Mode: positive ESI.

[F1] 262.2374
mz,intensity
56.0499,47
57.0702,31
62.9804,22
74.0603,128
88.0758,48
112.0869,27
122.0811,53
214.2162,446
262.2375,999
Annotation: Tentatively N,N-bis(2-hydroxyethyl)decan-1-amine oxide, CCCCCCCCCC[N+]([O-])(CCO)CCO or a related isomer (C14H31NO3, [M+H]+). Observed at 4.4 min.
Ranked candidates for C14H31NO3 [M+H]+: N,N-bis(2-hydroxyethyl)decan-1-amine oxide, CCCCCCCCCC[N+]([O-])(CCO)CCO (64%) | other (36%)
Annotated peaks: 56.0499 C3H6N+ | 57.0702 C4H9+ | 74.0603 C3H8NO+ | 88.0758 C4H10NO+ | 122.0811 C4H12NO3+ | 214.2162 C13H28NO+ loss of CH4O2 | 262.2375 C14H32NO3+ precursor

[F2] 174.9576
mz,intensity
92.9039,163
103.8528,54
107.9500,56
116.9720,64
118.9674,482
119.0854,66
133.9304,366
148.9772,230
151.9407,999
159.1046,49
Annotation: Likely inorganic or metal-containing ion. Observed at 6.5 min.

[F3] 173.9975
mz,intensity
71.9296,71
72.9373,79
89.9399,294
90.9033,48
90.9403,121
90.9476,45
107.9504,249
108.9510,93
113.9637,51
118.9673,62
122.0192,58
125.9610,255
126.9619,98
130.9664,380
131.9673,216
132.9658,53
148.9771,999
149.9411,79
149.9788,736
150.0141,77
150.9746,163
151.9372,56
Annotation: Likely inorganic or metal-containing ion. Observed at 12.2 min.

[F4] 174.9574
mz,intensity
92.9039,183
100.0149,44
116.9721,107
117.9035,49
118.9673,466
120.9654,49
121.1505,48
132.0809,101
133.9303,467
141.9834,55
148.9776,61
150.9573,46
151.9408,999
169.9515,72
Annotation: Likely inorganic or metal-containing ion. Observed at 7.5 min.

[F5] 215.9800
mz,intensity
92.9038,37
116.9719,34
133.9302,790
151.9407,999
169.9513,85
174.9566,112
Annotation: Likely inorganic or metal-containing ion. Observed at 8.2 min.

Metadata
Sample origin: Mus musculus
Mass spectrometer: Q Exactive
Method: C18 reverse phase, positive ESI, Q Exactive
Sex: female
Extract: methanol-water (1:1)
Title: ABX 3D Mouse Plates 17-21
Repository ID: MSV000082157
